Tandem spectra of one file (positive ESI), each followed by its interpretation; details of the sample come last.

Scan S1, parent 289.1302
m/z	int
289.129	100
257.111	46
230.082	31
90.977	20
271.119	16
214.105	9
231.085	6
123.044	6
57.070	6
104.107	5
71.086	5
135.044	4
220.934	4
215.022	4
Best ion formula, uncertain: C14H17N4O3+. A better scan would help confirm this. Eluted at 39 s.

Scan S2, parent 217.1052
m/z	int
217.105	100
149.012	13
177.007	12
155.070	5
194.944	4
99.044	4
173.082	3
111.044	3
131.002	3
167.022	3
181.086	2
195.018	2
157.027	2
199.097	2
Best ion formula, uncertain: C9H14N4NaO+. A better scan would help confirm this. Eluted at 39 s.

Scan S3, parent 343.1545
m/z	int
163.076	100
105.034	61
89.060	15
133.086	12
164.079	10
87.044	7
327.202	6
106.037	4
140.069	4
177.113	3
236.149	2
[M+H]+ of C20H22O5; best candidate, uncertain: Di(propylene glycol) dibenzoate, CC(COCC(C)OC(=O)c1ccccc1)OC(=O)c1ccccc1. Confidence 0.60. Eluted at 39 s.
Structure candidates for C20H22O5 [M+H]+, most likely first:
  Di(propylene glycol) dibenzoate, CC(COCC(C)OC(=O)c1ccccc1)OC(=O)c1ccccc1: 0.60
  2-(2-benzoyloxypropoxy)propyl benzoate, CC(COC(=O)c1ccccc1)OCC(C)OC(=O)c1ccccc1: 0.11
  3-(3-benzoyloxypropoxy)propyl benzoate, O=C(OCCCOCCCOC(=O)c1ccccc1)c1ccccc1: 0.10
  2-(1-benzoyloxypropan-2-yloxy)propyl benzoate, CC(COC(=O)c1ccccc1)OC(C)COC(=O)c1ccccc1: 0.09
  other: 0.10
Peak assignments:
  163.076 C10H11O2+ loss of C10H12O3
  105.034 C7H5O+
  87.044 C4H7O2+

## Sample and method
Source: Homo sapiens
Mass spectrometer: Q Exactive
Material: feces
Method: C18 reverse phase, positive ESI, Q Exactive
Extract: ethanol-water (9:1)
Time: day 8
Accession: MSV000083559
